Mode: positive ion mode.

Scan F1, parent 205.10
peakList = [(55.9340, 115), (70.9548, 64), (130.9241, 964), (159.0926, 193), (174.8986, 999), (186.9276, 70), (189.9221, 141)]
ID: Reads as inorganic or metal-containing ion. This scan alone may not settle the call. Confidence 0.78. It comes off at 434 s.

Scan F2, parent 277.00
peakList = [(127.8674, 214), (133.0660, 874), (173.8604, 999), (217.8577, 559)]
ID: Reads as inorganic or metal-containing ion. This scan alone may not settle the call. Confidence 0.78. It comes off at 434 s.

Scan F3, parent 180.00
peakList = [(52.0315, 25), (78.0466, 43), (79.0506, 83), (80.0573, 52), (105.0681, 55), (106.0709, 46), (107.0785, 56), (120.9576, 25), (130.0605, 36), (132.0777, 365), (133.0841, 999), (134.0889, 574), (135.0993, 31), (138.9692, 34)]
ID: Reads as inorganic or metal-containing ion. This scan alone may not settle the call. Confidence 0.78. It comes off at 434 s.

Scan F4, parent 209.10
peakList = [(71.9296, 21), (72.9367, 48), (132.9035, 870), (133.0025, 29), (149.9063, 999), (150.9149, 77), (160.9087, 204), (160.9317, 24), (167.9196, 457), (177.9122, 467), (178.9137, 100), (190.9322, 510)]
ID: Reads as inorganic or metal-containing ion. Confidence 0.80. It comes off at 435 s.

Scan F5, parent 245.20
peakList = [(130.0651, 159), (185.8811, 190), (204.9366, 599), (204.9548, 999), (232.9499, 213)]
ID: Reads as inorganic or metal-containing ion. This scan alone may not settle the call. Confidence 0.78. It comes off at 435 s.

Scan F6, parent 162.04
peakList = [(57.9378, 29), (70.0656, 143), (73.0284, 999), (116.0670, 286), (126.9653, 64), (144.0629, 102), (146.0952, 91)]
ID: No confident formula. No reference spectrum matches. It comes off at 435 s.

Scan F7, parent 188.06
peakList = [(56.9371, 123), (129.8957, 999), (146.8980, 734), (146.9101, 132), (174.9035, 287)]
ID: Reads as inorganic or metal-containing ion. Confidence 0.80. It comes off at 436 s.

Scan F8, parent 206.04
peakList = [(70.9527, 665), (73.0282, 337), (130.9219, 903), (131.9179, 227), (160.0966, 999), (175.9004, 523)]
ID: Reads as inorganic or metal-containing ion. This scan alone may not settle the call. Confidence 0.78. It comes off at 436 s.

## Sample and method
MS platform: ABI Sciex 5600 TripleTOF
Run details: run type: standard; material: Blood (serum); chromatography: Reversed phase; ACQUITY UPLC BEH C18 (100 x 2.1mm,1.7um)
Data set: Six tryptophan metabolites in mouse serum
